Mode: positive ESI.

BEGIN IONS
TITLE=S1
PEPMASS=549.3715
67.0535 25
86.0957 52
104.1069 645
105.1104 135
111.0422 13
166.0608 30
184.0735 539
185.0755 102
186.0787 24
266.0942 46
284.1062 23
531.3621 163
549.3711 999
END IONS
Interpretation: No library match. No confident formula. Losses from the precursor: H2O to 531.3621. Low-mass fragments fit 104.1069 C5H14NO+, 86.0957 C5H12N+. Elutes at 353 s.

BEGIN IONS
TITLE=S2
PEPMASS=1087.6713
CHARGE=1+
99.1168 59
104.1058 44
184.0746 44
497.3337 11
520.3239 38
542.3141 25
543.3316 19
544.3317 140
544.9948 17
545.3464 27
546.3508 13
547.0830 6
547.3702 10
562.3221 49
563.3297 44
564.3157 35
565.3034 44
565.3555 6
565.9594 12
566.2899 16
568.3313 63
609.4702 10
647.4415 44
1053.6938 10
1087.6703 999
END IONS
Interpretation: Tentative composition C56H101N2O14P2+. This ion alone may not settle the call. Elutes at 355 s.

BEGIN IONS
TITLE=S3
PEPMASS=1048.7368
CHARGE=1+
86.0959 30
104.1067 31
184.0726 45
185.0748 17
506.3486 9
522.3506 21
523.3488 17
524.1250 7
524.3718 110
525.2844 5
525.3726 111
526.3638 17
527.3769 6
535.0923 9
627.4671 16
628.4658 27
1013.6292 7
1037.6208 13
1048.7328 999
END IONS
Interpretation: Tentative composition C52H109N2O14P2+. The selected precursor is its M+1 isotope peak. Elutes at 356 s.

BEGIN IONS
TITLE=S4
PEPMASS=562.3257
40.9605 33
61.0826 24
86.0965 136 C5H12N+
104.1070 999 C5H14NO+
184.0742 52
434.3637 24
503.2494 368 C23H45KO7P+ (C3H9N lost)
517.3195 38
527.1798 23
544.3330 92
562.3276 329 C26H54KNO7P+ precursor
END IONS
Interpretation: Probably LPC 18:0, C26H54NO7P, as [M+K]+. Estimated probability 0.85. Elutes at 357 s.

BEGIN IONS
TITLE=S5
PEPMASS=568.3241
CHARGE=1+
45.0451 124
59.0603 704
59.0726 993
86.0974 52 C5H12N+
102.0697 77
104.1073 370 C5H14NO+
125.0020 172
153.0923 243
177.1125 124 C8H17O4+
184.0296 117
184.0728 999 C5H15NO4P+
185.0818 173 C9H13O4+
222.0890 156 C8H17NO4P+
238.0858 140 C15H12NO2+
256.0948 107
281.0941 62
299.1105 722 C14H19O7+
312.1217 191
326.1257 75
341.1577 81
368.1812 383 C15H31NO7P+
410.1892 77
412.2043 164
423.2303 227 C23H36O5P+ (C3H15NO5 lost)
452.2316 41
506.3571 128
510.3529 208
550.3220 158
END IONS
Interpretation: Tentative composition C26H51NO10P+. Estimated probability 0.57. Elutes at 366 s.

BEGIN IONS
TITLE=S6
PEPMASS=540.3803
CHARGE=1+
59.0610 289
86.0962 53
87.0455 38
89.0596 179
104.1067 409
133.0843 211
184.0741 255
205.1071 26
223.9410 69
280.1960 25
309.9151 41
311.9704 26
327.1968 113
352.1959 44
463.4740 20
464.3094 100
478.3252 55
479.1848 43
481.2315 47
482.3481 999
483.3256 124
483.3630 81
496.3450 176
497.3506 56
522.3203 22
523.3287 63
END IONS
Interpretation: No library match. No confident formula. Low-mass fragments fit 104.1067 C5H14NO+, 89.0596 C4H9O2+, 86.0962 C5H12N+, 59.0610 C2H7N2+. Elutes at 366 s.

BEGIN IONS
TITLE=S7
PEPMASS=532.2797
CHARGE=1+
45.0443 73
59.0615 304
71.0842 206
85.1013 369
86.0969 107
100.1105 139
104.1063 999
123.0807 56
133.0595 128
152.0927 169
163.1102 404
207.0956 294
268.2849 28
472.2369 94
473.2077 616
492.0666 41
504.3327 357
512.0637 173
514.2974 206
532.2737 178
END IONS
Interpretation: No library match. No confident formula. Losses from the precursor: C3H9N to 473.2077. Low-mass fragments fit 104.1063 C5H14NO+, 86.0969 C5H12N+, 85.1013 C6H13+, 71.0842 C5H11+. Elutes at 367 s.

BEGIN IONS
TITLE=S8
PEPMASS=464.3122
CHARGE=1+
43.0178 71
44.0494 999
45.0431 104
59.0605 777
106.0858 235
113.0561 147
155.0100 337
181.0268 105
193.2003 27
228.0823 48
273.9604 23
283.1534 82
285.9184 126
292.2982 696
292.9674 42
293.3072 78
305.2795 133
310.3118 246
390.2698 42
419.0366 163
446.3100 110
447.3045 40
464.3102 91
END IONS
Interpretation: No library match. No confident formula. Low-mass fragments fit 106.0858 C4H12NO2+, 59.0605 C2H7N2+, 44.0494 C2H6N+, 43.0178 C2H3O+. Elutes at 373 s.

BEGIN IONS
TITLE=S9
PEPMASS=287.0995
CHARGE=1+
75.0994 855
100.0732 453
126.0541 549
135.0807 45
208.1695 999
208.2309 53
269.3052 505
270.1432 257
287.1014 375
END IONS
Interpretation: Ion formula C13H16N2NaO4+; adduct and structure open. This ion alone may not settle the call. Much of the strong signal is not assigned to this ion. Elutes at 374 s.

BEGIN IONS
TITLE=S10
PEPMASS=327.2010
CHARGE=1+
45.0327 997 C2H5O+
59.0596 199
61.0395 151
69.0328 216 C4H5O+
73.0428 66
81.0681 176
89.0593 999 C4H9O2+
95.0445 149
98.9845 144
117.0910 74 C6H13O2+
133.0860 908 C6H13O3+ (C8H18O5 lost)
139.0854 114
167.0737 154
172.0544 90
177.1114 54 C8H17O4+ (C6H14O4 lost)
189.9403 78
211.9267 69
233.9764 28
238.2491 170
245.7604 27
295.1617 29
END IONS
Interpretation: Tentative composition C14H31O8+. This ion alone may not settle the call. Estimated probability 0.68. Elutes at 376 s.

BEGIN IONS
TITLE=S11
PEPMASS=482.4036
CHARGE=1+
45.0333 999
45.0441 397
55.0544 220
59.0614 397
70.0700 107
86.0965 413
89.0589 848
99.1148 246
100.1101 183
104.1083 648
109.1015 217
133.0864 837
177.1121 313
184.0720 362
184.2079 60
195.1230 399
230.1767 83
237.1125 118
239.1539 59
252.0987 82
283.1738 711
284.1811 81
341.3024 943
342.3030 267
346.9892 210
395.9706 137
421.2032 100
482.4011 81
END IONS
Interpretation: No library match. No confident formula. Low-mass fragments fit 133.0864 C6H13O3+, 109.1015 C8H13+, 89.0589 C4H9O2+, 86.0965 C5H12N+, 59.0614 C2H7N2+, 55.0544 C4H7+, 45.0333 C2H5O+. Elutes at 378 s.

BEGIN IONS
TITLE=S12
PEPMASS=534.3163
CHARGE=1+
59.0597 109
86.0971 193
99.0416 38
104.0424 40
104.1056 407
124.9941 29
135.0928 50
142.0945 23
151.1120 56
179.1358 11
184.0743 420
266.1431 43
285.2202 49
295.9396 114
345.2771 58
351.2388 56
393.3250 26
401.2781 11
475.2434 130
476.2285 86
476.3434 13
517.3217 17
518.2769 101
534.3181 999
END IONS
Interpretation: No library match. No confident formula. Losses from the precursor: C3H9N to 475.2434. Low-mass fragments fit 104.1056 C5H14NO+, 86.0971 C5H12N+, 59.0597 C2H7N2+. Elutes at 380 s.

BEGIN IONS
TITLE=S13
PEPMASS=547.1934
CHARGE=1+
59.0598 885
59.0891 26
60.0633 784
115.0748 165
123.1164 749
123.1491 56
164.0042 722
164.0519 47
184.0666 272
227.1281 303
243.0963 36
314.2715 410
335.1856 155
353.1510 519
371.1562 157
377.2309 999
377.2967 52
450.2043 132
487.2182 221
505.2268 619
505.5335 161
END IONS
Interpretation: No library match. No confident formula. Low-mass fragments fit 123.1164 C9H15+, 59.0598 C2H7N2+. Elutes at 382 s.

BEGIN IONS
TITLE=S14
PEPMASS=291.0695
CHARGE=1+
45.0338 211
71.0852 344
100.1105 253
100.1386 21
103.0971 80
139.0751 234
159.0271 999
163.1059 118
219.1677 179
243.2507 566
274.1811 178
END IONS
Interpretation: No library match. No confident formula. Losses from the precursor: C5H8O4 to 159.0271. Low-mass fragments fit 103.0971 C3H11N4+, 71.0852 C5H11+, 45.0338 C2H5O+. Elutes at 383 s.

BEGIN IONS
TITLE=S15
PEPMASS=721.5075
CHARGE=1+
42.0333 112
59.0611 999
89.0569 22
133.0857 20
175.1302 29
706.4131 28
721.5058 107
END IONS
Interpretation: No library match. No confident formula. Low-mass fragments fit 59.0611 C2H7N2+, 42.0333 C2H4N+. Elutes at 385 s.

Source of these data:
Organism: Homo sapiens
Instrument: 6545 Q-TOF LC/MS
Dose: 2 uL injection
Dataset: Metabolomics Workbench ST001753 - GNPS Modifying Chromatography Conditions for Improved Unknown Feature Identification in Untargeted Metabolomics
Tags: GNPS
MassIVE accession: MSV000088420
